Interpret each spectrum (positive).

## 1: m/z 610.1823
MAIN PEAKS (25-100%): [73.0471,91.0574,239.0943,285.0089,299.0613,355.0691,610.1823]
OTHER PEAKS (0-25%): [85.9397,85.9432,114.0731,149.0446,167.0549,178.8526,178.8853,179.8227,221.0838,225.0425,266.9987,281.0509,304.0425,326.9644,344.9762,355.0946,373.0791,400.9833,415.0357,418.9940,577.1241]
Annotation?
Reads as siloxane background ion. RT = 1376 s

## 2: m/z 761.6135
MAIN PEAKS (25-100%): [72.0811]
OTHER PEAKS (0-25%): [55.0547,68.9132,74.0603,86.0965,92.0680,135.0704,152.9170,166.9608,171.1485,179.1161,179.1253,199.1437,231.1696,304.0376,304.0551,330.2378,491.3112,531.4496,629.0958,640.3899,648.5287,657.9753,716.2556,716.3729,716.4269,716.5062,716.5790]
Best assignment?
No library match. Formula: undetermined. Low-mass fragments fit 171.1485 C9H19N2O+, 72.0811 C4H10N+. RT = 1311 s

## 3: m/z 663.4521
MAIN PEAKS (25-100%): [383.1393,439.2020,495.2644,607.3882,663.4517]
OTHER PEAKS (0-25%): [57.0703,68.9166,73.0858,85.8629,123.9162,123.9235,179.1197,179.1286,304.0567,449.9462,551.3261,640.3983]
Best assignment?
[M+H]+ of C42H63O4P, probably Tris(2,4-di-tert-butylphenyl)phosphate, CC(C)(C)c1ccc(OP(=O)(Oc2ccc(C(C)(C)C)cc2C(C)(C)C)Oc2ccc(C(C)(C)C)cc2C(C)(C)C)c(C(C)(C)C)c1. RT = 1399 s.
Peaks: m/z 57.0703 C4H9+ from *C(C)(C)C; m/z 383.1393 C22H24O4P+; m/z 439.2020 C26H32O4P+; m/z 495.2644 C30H40O4P+; m/z 551.3261 C34H48O4P+; m/z 607.3882 C38H56O4P+ loss of C4H8; m/z 663.4517 C42H64O4P+ precursor
Candidates for C42H63O4P [M+H]+, with the chance of each: Tris(2,4-di-tert-butylphenyl)phosphate, CC(C)(C)c1ccc(OP(=O)(Oc2ccc(C(C)(C)C)cc2C(C)(C)C)Oc2ccc(C(C)(C)C)cc2C(C)(C)C)c(C(C)(C)C)c1: 0.75; tris(3,5-ditert-butylphenyl) phosphate, CC(C)(C)c1cc(OP(=O)(Oc2cc(C(C)(C)C)cc(C(C)(C)C)c2)Oc2cc(C(C)(C)C)cc(C(C)(C)C)c2)cc(C(C)(C)C)c1: 0.04; something else: 0.21

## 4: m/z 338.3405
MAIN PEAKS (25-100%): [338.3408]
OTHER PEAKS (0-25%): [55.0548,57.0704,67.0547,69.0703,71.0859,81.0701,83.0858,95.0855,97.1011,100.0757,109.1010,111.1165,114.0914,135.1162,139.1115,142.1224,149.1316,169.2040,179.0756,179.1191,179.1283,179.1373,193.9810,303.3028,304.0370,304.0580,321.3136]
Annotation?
Ion formula probably C22H44NO+. RT = 1252 s.
Peaks: m/z 55.0548 C4H7+; m/z 57.0704 C4H9+; m/z 67.0547 C5H7+; m/z 69.0703 C5H9+; m/z 71.0859 C5H11+; m/z 81.0701 C6H9+; m/z 83.0858 C6H11+; m/z 95.0855 C7H11+; m/z 97.1011 C7H13+; m/z 100.0757 C5H10NO+; m/z 109.1010 C8H13+; m/z 111.1165 C8H15+; m/z 114.0914 C6H12NO+; m/z 135.1162 C10H15+; m/z 139.1115 C9H15O+; m/z 142.1224 C8H16NO+; m/z 149.1316 C11H17+; m/z 321.3136 C22H41O+ loss of NH3; m/z 338.3408 C22H44NO+ precursor

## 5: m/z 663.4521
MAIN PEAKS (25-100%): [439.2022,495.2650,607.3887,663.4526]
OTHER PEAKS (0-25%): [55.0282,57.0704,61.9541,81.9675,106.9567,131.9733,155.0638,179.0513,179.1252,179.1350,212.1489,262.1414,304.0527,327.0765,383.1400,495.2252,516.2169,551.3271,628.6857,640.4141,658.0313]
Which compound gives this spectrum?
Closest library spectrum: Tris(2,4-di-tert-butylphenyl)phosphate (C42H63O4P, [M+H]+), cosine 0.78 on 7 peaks; too weak to name it. Formula: undetermined. Mass differences fit C4H8 to 607.3887. RT = 1401 s

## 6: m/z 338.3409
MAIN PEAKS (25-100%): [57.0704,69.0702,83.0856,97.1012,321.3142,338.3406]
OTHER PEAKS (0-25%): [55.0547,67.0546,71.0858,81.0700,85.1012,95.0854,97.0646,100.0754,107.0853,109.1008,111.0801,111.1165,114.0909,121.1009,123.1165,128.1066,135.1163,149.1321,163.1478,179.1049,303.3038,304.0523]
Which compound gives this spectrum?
Tentatively the lipid FA 22:1 amide (C22H43NO, [M+H]+). RT = 1243 s.
Peaks: m/z 55.0547 C4H7+; m/z 57.0704 C4H9+; m/z 67.0546 C5H7+; m/z 69.0702 C5H9+; m/z 71.0858 C5H11+; m/z 81.0700 C6H9+; m/z 83.0856 C6H11+; m/z 85.1012 C6H13+; m/z 95.0854 C7H11+; m/z 97.0646 C6H9O+; m/z 97.1012 C7H13+; m/z 100.0754 C5H10NO+; m/z 107.0853 C8H11+; m/z 109.1008 C8H13+; m/z 111.0801 C7H11O+; m/z 111.1165 C8H15+; m/z 114.0909 C6H12NO+; m/z 121.1009 C9H13+; m/z 123.1165 C9H15+; m/z 128.1066 C7H14NO+; m/z 135.1163 C10H15+; m/z 149.1321 C11H17+; m/z 163.1478 C12H19+; m/z 303.3038 C22H39+ loss of H2O + NH3; m/z 321.3142 C22H41O+ loss of NH3; m/z 338.3406 C22H44NO+ precursor

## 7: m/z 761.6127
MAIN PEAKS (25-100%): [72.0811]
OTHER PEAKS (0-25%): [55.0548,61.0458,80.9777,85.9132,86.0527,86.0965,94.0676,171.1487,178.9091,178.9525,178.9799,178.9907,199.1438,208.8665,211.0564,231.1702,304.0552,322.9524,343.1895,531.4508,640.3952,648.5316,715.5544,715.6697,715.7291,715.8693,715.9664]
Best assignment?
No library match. Formula: undetermined. Low-mass fragments fit 171.1487 C9H19N2O+, 86.0965 C5H12N+, 72.0811 C4H10N+. RT = 1319 s

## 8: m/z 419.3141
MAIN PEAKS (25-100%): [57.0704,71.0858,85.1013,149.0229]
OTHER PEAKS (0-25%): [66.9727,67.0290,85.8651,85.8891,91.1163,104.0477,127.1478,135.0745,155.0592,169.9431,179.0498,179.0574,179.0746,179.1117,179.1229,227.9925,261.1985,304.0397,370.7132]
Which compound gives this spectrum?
Tentatively Diisononyl phthalate, CC(C)CCCCCCOC(=O)c1ccccc1C(=O)OCCCCCCC(C)C or a related isomer (C26H42O4, [M+H]+). This scan alone may not settle the call. RT = 1253 s.
Peaks: m/z 57.0704 C4H9+; m/z 71.0858 C5H11+; m/z 85.1013 C6H13+; m/z 127.1478 C9H19+; m/z 149.0229 C8H5O3+
Candidates for C26H42O4 [M+H]+, with the chance of each: Diisononyl phthalate, CC(C)CCCCCCOC(=O)c1ccccc1C(=O)OCCCCCCC(C)C: 0.52; Bis(3,5,5-trimethylhexyl) phthalate, CC(CCOC(=O)c1ccccc1C(=O)OCCC(C)CC(C)(C)C)CC(C)(C)C: 0.04; bis(2,4-dimethylheptyl) benzene-1,2-dicarboxylate, CCCC(C)CC(C)COC(=O)c1ccccc1C(=O)OCC(C)CC(C)CCC: 0.03; something else: 0.41

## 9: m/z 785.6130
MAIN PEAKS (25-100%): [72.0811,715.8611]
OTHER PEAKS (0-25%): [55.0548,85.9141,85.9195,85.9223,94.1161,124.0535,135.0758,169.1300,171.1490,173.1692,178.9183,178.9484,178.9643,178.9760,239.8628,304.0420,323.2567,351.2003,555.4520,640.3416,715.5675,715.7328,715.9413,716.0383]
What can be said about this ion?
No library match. Formula: undetermined. Low-mass fragments fit 171.1490 C9H19N2O+, 72.0811 C4H10N+. RT = 1275 s

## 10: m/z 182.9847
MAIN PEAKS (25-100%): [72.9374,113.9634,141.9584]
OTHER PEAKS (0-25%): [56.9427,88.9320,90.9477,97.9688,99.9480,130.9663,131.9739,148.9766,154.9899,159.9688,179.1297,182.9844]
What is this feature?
Reads as inorganic or metal-containing ion. RT = 1567 s

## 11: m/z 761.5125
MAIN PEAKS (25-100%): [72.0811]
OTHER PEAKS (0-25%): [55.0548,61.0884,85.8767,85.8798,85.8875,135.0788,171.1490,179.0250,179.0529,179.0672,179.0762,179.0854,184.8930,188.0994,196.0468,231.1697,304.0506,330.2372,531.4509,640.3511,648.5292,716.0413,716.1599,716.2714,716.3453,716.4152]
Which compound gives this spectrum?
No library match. Formula: undetermined. Low-mass fragments fit 171.1490 C9H19N2O+, 72.0811 C4H10N+. RT = 1311 s

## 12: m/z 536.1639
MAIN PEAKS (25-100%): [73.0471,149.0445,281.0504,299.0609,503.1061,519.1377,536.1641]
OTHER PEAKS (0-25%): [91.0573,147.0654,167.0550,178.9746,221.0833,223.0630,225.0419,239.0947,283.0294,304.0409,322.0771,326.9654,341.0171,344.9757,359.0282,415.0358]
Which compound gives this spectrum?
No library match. Formula: undetermined. Mass differences fit NH3 to 519.1377. Low-mass fragments fit 149.0445 C5H9O5+. RT = 1321 s

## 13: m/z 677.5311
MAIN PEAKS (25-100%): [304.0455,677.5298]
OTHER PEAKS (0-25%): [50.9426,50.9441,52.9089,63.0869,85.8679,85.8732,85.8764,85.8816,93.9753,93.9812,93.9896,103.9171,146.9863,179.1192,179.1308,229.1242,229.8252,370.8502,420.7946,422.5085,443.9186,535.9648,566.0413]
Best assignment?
Reads as inorganic or metal-containing ion. RT = 1534 s

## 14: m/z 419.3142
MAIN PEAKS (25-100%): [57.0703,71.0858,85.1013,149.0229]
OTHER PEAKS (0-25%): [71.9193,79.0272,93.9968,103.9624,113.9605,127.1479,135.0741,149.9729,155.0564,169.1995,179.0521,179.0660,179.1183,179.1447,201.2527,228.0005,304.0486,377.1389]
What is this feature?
Tentatively Diisononyl phthalate, CC(C)CCCCCCOC(=O)c1ccccc1C(=O)OCCCCCCC(C)C or a related isomer (C26H42O4, [M+H]+). Class: Benzene and substituted derivatives. This scan alone may not settle the call. RT = 1250 s.
Peaks: m/z 57.0703 C4H9+; m/z 71.0858 C5H11+; m/z 85.1013 C6H13+; m/z 127.1479 C9H19+; m/z 149.0229 C8H5O3+
Candidates for C26H42O4 [M+H]+, with the chance of each: Diisononyl phthalate, CC(C)CCCCCCOC(=O)c1ccccc1C(=O)OCCCCCCC(C)C: 0.54; Bis(3,5,5-trimethylhexyl) phthalate, CC(CCOC(=O)c1ccccc1C(=O)OCCC(C)CC(C)(C)C)CC(C)(C)C: 0.05; bis(2,4-dimethylheptyl) benzene-1,2-dicarboxylate, CCCC(C)CC(C)COC(=O)c1ccccc1C(=O)OCC(C)CC(C)CCC: 0.03; something else: 0.38

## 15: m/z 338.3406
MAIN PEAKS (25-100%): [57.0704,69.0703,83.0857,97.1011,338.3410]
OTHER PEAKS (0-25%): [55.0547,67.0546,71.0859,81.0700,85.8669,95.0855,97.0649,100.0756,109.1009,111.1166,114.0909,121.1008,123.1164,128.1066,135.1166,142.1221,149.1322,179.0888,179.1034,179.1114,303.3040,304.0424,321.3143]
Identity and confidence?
Tentatively the lipid FA 22:1 amide (C22H43NO, [M+H]+). RT = 1248 s.
Peaks: m/z 55.0547 C4H7+; m/z 57.0704 C4H9+; m/z 67.0546 C5H7+; m/z 69.0703 C5H9+; m/z 71.0859 C5H11+; m/z 81.0700 C6H9+; m/z 83.0857 C6H11+; m/z 95.0855 C7H11+; m/z 97.0649 C6H9O+; m/z 97.1011 C7H13+; m/z 100.0756 C5H10NO+; m/z 109.1009 C8H13+; m/z 111.1166 C8H15+; m/z 114.0909 C6H12NO+; m/z 121.1008 C9H13+; m/z 123.1164 C9H15+; m/z 128.1066 C7H14NO+; m/z 135.1166 C10H15+; m/z 142.1221 C8H16NO+; m/z 149.1322 C11H17+; m/z 303.3040 C22H39+ loss of H2O + NH3; m/z 321.3143 C22H41O+ loss of NH3; m/z 338.3410 C22H44NO+ precursor

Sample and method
Method: positive ionization, MS/MS, C18 HPLC-HRMS
Run type: pooled QC
Data set: Comparative metabolomics with Metaboseek reveals functions of peroxisomal alpha-oxidation in C. elegans
